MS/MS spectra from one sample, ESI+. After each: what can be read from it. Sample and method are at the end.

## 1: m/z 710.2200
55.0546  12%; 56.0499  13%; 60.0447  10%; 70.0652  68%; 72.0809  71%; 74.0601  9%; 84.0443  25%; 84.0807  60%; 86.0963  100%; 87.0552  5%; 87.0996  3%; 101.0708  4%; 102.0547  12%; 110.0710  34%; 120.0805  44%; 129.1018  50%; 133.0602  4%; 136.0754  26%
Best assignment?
By mass alone: 136.0754 C8H10NO+, 129.1018 C6H13N2O+, 120.0805 C8H10N+, 110.0710 C5H8N3+, 102.0547 C4H8NO2+, 86.0963 C5H12N+, 84.0807 C5H10N+, 84.0443 C4H6NO+, 74.0601 C3H8NO+, 72.0809 C4H10N+, 70.0652 C4H8N+, 60.0447 C2H6NO+, 56.0499 C3H6N+, 55.0546 C4H7+. Often a marker: 136.0754 (tyrosine immonium), 120.0805 (phenylalanine immonium), 110.0710 (histidine immonium); isomers are possible. Formula candidates: C25H41N3NaO19+ (score 0.10, explains 96%). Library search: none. Elutes at 4.4 min.

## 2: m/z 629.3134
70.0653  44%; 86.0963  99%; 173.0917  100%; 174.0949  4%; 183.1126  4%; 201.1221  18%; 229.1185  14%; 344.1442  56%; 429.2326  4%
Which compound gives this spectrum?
Ion C27H45N6O11+, likely [M+H]+ of C27H44N6O11; structure open. (p = 0.75). Elutes at 2.6 min.
Fragment ions: 70.0653: C4H8N+ | 86.0963: C5H12N+ | 173.0917: C7H13N2O3+ | 183.1126: C9H15N2O2+ | 201.1221: C9H17N2O3+ | 344.1442: C14H22N3O7+

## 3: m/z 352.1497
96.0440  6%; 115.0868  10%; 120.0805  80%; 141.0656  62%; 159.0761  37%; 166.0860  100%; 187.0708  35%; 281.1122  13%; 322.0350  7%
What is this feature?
[M+H]+ of C16H21N3O6; a weak lead is Ala-Asp-Phe, CC(N)C(=O)NC(CC(=O)O)C(=O)NC(Cc1ccccc1)C(=O)O or something close to it. (p = 0.64). Elutes at 1.4 min.
Chance of each structure for C16H21N3O6 [M+H]+: Ala-Asp-Phe, CC(N)C(=O)NC(CC(=O)O)C(=O)NC(Cc1ccccc1)C(=O)O (0.64) | none of these (0.36)
Fragment ions: 96.0440: C5H6NO+ | 115.0868: C5H11N2O+ | 120.0805: C8H10N+ | 141.0656: C6H9N2O2+ | 159.0761: C6H11N2O3+ (loss of C10H11NO3) | 166.0860: C9H12NO2+ (loss of C7H10N2O4) | 187.0708: C7H11N2O4+ (loss of C9H11NO2) | 281.1122: C13H17N2O5+ (loss of C3H5NO)

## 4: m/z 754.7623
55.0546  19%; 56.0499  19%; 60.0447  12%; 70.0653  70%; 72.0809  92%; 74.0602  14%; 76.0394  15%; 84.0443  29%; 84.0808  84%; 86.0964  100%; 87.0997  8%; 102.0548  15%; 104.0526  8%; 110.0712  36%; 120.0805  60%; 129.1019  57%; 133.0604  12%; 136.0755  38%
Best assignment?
By mass alone: 136.0755 C8H10NO+, 120.0805 C8H10N+, 102.0548 C4H8NO2+, 86.0964 C5H12N+, 84.0808 C5H10N+, 84.0443 C4H6NO+, 76.0394 C2H6NO2+, 74.0602 C3H8NO+, 72.0809 C4H10N+, 70.0653 C4H8N+, 60.0447 C2H6NO+, 56.0499 C3H6N+, 55.0546 C4H7+. Often a marker: 136.0755 (tyrosine immonium), 120.0805 (phenylalanine immonium), 86.0964 (leucine or isoleucine immonium); isomers are possible. Formula candidates: C48H100NO4+ (score 0.62, explains 77%). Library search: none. Elutes at 4.3 min.

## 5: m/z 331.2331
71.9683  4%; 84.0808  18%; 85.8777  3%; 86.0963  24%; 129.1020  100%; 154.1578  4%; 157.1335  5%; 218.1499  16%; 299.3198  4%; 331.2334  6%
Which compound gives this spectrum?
Ion C15H31N4O4+, likely [M+H]+ of C15H30N4O4; structure open. Likely class: Polypeptides. (p = 0.99). Elutes at 0.5 min.
Chance of each structure for C15H30N4O4 [M+H]+: Ile-Lys-Ala, CCC(C)C(N)C(=O)NC(CCCCN)C(=O)NC(C)C(=O)O (0.10) | Leu-Lys-Ala, CC(C)CC(N)C(=O)NC(CCCCN)C(=O)NC(C)C(=O)O (0.03) | none of these (0.87)
Fragment ions: 84.0808: C5H10N+ | 86.0963: C5H12N+ | 129.1020: C6H13N2O+ | 157.1335: C8H17N2O+ (loss of C7H14N2O3) | 218.1499: C9H20N3O3+ (loss of C6H11NO) | 331.2334: C15H31N4O4+ precursor

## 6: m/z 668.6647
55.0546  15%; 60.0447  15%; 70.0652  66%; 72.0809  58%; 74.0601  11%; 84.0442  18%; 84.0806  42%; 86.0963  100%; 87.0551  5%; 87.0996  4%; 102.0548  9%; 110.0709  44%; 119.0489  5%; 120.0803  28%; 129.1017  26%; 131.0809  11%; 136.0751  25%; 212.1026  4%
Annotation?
By mass alone: 136.0751 C8H10NO+, 131.0809 C5H11N2O2+, 129.1017 C6H13N2O+, 120.0803 C8H10N+, 110.0709 C5H8N3+, 102.0548 C4H8NO2+, 86.0963 C5H12N+, 84.0806 C5H10N+, 84.0442 C4H6NO+, 74.0601 C3H8NO+, 72.0809 C4H10N+, 70.0652 C4H8N+, 60.0447 C2H6NO+, 55.0546 C4H7+. Often a marker: 136.0751 (tyrosine immonium), 120.0803 (phenylalanine immonium), 110.0709 (histidine immonium); isomers are possible. Formula candidates: C41H86N3O3+ (score 0.19, explains 98%). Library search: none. Elutes at 4.4 min.

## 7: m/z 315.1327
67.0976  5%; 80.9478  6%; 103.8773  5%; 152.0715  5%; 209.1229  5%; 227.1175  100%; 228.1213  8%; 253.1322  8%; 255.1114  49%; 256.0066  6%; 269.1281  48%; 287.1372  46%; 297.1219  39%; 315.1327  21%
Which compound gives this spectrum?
Ion C17H19N2O4+, likely [M+H]+ of C17H18N2O4; structure open. (p = 0.80). Elutes at 3.8 min.
Chance of each structure for C17H18N2O4 [M+H]+: C=CC1=C(C)C(=O)NC1=Cc1[nH]c(C=O)c(CCC(=O)O)c1C (0.23) | C=CC1=C(C)C(=Cc2[nH]c(C=O)c(CCC(=O)O)c2C)NC1=O (0.06) | none of these (0.71)
Fragment ions: 227.1175: C14H15N2O+ (loss of C3H4O3) | 253.1322: C16H17N2O+ (loss of CH2O3) | 255.1114: C15H15N2O2+ (loss of C2H4O2) | 269.1281: C16H17N2O2+ (loss of CH2O2) | 297.1219: C17H17N2O3+ (loss of H2O) | 315.1327: C17H19N2O4+ precursor

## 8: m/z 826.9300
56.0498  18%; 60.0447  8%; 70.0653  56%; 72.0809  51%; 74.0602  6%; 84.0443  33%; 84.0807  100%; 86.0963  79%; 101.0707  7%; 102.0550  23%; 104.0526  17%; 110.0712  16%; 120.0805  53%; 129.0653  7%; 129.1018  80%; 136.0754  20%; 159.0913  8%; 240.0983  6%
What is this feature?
By mass alone: 159.0913 C10H11N2+, 136.0754 C8H10NO+, 129.1018 C6H13N2O+, 129.0653 C5H9N2O2+, 120.0805 C8H10N+, 110.0712 C5H8N3+, 102.0550 C4H8NO2+, 101.0707 C4H9N2O+, 86.0963 C5H12N+, 84.0807 C5H10N+, 84.0443 C4H6NO+, 74.0602 C3H8NO+, 72.0809 C4H10N+, 70.0653 C4H8N+, 60.0447 C2H6NO+, 56.0498 C3H6N+. Often a marker: 136.0754 (tyrosine immonium), 120.0805 (phenylalanine immonium), 110.0712 (histidine immonium); isomers are possible. No confident formula. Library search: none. Elutes at 3.8 min.

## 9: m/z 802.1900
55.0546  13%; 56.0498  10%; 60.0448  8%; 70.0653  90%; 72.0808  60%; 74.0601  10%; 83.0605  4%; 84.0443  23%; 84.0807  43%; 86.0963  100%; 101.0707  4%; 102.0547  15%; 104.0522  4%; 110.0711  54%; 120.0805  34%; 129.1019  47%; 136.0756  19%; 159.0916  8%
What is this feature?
By mass alone: 159.0916 C10H11N2+, 136.0756 C8H10NO+, 129.1019 C6H13N2O+, 120.0805 C8H10N+, 110.0711 C5H8N3+, 102.0547 C4H8NO2+, 86.0963 C5H12N+, 84.0807 C5H10N+, 84.0443 C4H6NO+, 74.0601 C3H8NO+, 72.0808 C4H10N+, 70.0653 C4H8N+, 60.0448 C2H6NO+, 56.0498 C3H6N+, 55.0546 C4H7+. Often a marker: 136.0756 (tyrosine immonium), 120.0805 (phenylalanine immonium), 110.0711 (histidine immonium); isomers are possible. No confident formula. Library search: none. Elutes at 4.4 min.

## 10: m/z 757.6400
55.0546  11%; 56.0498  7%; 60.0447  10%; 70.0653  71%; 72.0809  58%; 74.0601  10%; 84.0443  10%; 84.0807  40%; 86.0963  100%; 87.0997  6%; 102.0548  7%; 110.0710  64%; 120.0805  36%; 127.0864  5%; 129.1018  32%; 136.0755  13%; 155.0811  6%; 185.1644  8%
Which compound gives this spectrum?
By mass alone: 155.0811 C7H11N2O2+, 136.0755 C8H10NO+, 129.1018 C6H13N2O+, 120.0805 C8H10N+, 110.0710 C5H8N3+, 102.0548 C4H8NO2+, 86.0963 C5H12N+, 84.0807 C5H10N+, 84.0443 C4H6NO+, 74.0601 C3H8NO+, 72.0809 C4H10N+, 70.0653 C4H8N+, 60.0447 C2H6NO+, 56.0498 C3H6N+, 55.0546 C4H7+. Often a marker: 120.0805 (phenylalanine immonium), 110.0710 (histidine immonium), 86.0963 (leucine or isoleucine immonium); isomers are possible. No confident formula. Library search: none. Elutes at 4.4 min.

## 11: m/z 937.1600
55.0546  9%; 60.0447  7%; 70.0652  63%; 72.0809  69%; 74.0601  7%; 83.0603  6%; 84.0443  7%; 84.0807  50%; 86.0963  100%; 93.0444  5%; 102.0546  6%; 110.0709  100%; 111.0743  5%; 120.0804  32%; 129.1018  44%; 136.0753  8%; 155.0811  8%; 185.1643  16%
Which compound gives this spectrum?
By mass alone: 155.0811 C7H11N2O2+, 136.0753 C8H10NO+, 129.1018 C6H13N2O+, 120.0804 C8H10N+, 110.0709 C5H8N3+, 102.0546 C4H8NO2+, 93.0444 C5H5N2+, 86.0963 C5H12N+, 84.0807 C5H10N+, 84.0443 C4H6NO+, 83.0603 C4H7N2+, 74.0601 C3H8NO+, 72.0809 C4H10N+, 70.0652 C4H8N+, 60.0447 C2H6NO+, 55.0546 C4H7+. Often a marker: 120.0804 (phenylalanine immonium), 110.0709 (histidine immonium), 86.0963 (leucine or isoleucine immonium); isomers are possible. No confident formula. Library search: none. Elutes at 4.4 min.

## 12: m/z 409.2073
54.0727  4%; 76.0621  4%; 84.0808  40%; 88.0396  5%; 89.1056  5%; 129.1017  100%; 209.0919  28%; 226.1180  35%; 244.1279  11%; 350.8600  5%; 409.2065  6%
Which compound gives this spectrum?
Likely Asp-Lys-Phe, NCCCCC(NC(=O)C(N)CC(=O)O)C(=O)NC(Cc1ccccc1)C(=O)O or a close isomer (C19H28N4O6, [M+H]+). Likely class: Polypeptides. (p = 0.72). Elutes at 2.0 min.
Chance of each structure for C19H28N4O6 [M+H]+: Asp-Lys-Phe, NCCCCC(NC(=O)C(N)CC(=O)O)C(=O)NC(Cc1ccccc1)C(=O)O (0.72) | none of these (0.28)
Fragment ions: 84.0808: C5H10N+ | 88.0396: C3H6NO2+ | 129.1017: C6H13N2O+ | 209.0919: C10H13N2O3+ | 226.1180: C10H16N3O3+ (loss of C9H13NO3) | 244.1279: C10H18N3O4+ (loss of C9H11NO2) | 409.2065: C19H29N4O6+ precursor

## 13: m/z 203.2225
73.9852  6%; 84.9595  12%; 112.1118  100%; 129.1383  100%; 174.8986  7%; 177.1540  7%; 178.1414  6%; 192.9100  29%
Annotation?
[M+H]+ of C10H26N4, probably Spermine, NCCCNCCCCNCCCN. Some main peaks are unassigned, so the spectrum may be mixed. Elutes at 1.7 min.

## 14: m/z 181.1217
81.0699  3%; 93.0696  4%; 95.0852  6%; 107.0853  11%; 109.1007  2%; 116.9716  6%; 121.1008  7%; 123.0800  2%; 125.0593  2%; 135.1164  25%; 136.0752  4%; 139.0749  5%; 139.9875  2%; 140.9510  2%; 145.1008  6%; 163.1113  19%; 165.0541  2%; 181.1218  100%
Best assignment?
[M+H]+ of C11H16O2, probably Dihydroactinidiolide, CC1(C)CCCC2(C)OC(=O)C=C12. Likely class: Benzofurans. (p = 0.82). Elutes at 4.4 min.
Chance of each structure for C11H16O2 [M+H]+: Dihydroactinidiolide, CC1(C)CCCC2(C)OC(=O)C=C12 (0.82) | none of these (0.18)
Fragment ions: 81.0699: C6H9+ (loss of C5H8O2) | 93.0696: C7H9+ (loss of C4H8O2) | 95.0852: C7H11+ (loss of C4H6O2) | 107.0853: C8H11+ (loss of C3H6O2) | 109.1007: C8H13+ (loss of C3H4O2) | 121.1008: C9H13+ (loss of C2H4O2) | 123.0800: C8H11O+ (loss of C3H6O) | 125.0593: C7H9O2+ (loss of C4H8) | 135.1164: C10H15+ (loss of CH2O2) | 139.0749: C8H11O2+ (loss of C3H6) | 145.1008: C11H13+ (loss of 2 H2O) | 163.1113: C11H15O+ (loss of H2O) | 181.1218: C11H17O2+ precursor

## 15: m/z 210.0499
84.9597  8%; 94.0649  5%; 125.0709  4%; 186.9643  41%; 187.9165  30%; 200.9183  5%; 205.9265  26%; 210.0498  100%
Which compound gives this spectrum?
Likely inorganic or metal-containing ion. (p = 0.80). Elutes at 0.5 min.

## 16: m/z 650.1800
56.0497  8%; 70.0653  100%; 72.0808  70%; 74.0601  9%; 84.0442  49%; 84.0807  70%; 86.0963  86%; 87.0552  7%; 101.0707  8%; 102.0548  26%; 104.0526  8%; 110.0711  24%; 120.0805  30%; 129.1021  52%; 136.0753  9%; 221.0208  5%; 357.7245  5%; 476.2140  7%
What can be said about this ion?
By mass alone: 136.0753 C8H10NO+, 129.1021 C6H13N2O+, 120.0805 C8H10N+, 110.0711 C5H8N3+, 102.0548 C4H8NO2+, 101.0707 C4H9N2O+, 87.0552 C3H7N2O+, 86.0963 C5H12N+, 84.0807 C5H10N+, 84.0442 C4H6NO+, 74.0601 C3H8NO+, 72.0808 C4H10N+, 70.0653 C4H8N+, 56.0497 C3H6N+. Often a marker: 120.0805 (phenylalanine immonium), 110.0711 (histidine immonium), 86.0963 (leucine or isoleucine immonium); isomers are possible. Formula candidates: C28H32N3O15+ (score 0.09, explains 90%). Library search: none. Elutes at 4.1 min.

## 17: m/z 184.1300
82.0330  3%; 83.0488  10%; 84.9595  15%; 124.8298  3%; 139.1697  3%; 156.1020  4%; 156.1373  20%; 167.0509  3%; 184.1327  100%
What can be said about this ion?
Ion C10H18NO2+, likely [M+H]+ of C10H17NO2; structure open. (p = 0.81). Elutes at 3.3 min.
Chance of each structure for C10H17NO2 [M+H]+: 3-butan-2-yl-3-methylpiperidine-2,5-dione, CCC(C)C1(C)CC(=O)CNC1=O (0.05) | N-[(3R)-1-cyclopropyl-4-methyl-1-oxopentan-3-yl]formamide, CC(C)C(CC(=O)C1CC1)NC=O (0.05) | none of these (0.90)
Fragment ions: 83.0488: C5H7O+ (loss of C5H11NO) | 156.1020: C8H14NO2+ (loss of C2H4) | 156.1373: C9H18NO+ (loss of CO) | 184.1327: C10H18NO2+ precursor

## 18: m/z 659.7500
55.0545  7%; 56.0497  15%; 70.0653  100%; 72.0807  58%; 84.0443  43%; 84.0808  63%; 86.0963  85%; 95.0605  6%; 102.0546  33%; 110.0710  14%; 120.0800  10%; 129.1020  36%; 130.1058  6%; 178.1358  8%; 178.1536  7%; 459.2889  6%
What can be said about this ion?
By mass alone: 129.1020 C6H13N2O+, 120.0800 C8H10N+, 110.0710 C5H8N3+, 102.0546 C4H8NO2+, 95.0605 C5H7N2+, 86.0963 C5H12N+, 84.0808 C5H10N+, 84.0443 C4H6NO+, 72.0807 C4H10N+, 70.0653 C4H8N+, 56.0497 C3H6N+, 55.0545 C4H7+. Often a marker: 86.0963 (leucine or isoleucine immonium), 84.0808 (lysine or pipecolate immonium), 84.0443 (glutamate or glutamine fragment); isomers are possible. No confident formula. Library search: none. Elutes at 3.8 min.

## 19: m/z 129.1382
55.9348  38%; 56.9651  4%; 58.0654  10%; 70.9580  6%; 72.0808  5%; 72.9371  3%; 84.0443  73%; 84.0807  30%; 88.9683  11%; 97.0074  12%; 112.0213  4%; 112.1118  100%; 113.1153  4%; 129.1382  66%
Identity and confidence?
Ion formula C7H17N2+; adduct and structure open. A better scan would help confirm this. Elutes at 0.4 min.

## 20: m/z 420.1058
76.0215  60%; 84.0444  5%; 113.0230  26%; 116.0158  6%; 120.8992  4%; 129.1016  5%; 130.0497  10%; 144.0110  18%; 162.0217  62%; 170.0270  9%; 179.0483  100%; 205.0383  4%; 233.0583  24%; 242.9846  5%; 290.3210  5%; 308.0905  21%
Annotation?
Ion C15H22N3O9S+, likely [M+H]+ of C15H21N3O9S; structure open. Likely class: Carboxylic acids and derivatives. (p = 0.90). Elutes at 0.4 min.
Fragment ions: 76.0215: C2H6NS+ | 84.0444: C4H6NO+ | 113.0230: C5H5O3+ | 116.0158: C4H6NOS+ | 129.1016: C6H13N2O+ | 130.0497: C5H8NO3+ | 144.0110: C5H6NO2S+ | 162.0217: C5H8NO3S+ | 170.0270: C7H8NO2S+ | 233.0583: C8H13N2O4S+ (loss of C7H9NO5) | 308.0905: C10H18N3O6S+ (loss of C5H4O3)

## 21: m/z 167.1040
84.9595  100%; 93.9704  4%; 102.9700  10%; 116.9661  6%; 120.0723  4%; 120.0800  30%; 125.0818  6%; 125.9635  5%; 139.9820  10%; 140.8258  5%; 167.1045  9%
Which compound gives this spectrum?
Likely inorganic or metal-containing ion. (p = 0.80). Elutes at 2.3 min.

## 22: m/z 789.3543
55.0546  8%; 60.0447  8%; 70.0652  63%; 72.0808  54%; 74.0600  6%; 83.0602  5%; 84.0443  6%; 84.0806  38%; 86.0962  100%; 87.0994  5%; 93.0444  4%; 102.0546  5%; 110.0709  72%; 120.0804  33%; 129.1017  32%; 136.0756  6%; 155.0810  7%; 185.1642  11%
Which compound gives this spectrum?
By mass alone: 155.0810 C7H11N2O2+, 136.0756 C8H10NO+, 129.1017 C6H13N2O+, 120.0804 C8H10N+, 110.0709 C5H8N3+, 86.0962 C5H12N+, 84.0806 C5H10N+, 84.0443 C4H6NO+, 74.0600 C3H8NO+, 72.0808 C4H10N+, 70.0652 C4H8N+, 60.0447 C2H6NO+, 55.0546 C4H7+. Often a marker: 120.0804 (phenylalanine immonium), 110.0709 (histidine immonium), 86.0962 (leucine or isoleucine immonium); isomers are possible. No confident formula. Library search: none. Elutes at 4.4 min.

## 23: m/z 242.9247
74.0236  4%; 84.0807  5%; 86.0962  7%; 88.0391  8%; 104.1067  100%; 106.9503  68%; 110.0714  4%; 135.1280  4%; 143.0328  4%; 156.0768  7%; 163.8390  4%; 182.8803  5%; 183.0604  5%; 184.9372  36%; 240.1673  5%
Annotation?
Likely inorganic or metal-containing ion. A better scan would help confirm this. (p = 0.78). Elutes at 0.2 min.

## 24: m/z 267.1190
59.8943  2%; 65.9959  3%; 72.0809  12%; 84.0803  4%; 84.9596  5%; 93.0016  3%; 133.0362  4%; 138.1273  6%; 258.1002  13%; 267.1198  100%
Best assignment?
By mass alone: 72.0809 C4H10N+. No confident formula. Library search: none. Elutes at 3.4 min.

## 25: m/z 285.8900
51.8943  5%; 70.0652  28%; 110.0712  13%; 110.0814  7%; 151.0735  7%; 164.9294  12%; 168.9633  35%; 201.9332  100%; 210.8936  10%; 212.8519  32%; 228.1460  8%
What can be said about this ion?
Likely inorganic or metal-containing ion. (p = 0.80). Elutes at 0.2 min.

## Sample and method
Organism: Mus musculus
Instrument: Q Exactive
Preparation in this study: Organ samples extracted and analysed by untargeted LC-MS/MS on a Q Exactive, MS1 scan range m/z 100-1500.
Sex: female
Study: ABX 3D Mouse Plates 22-28
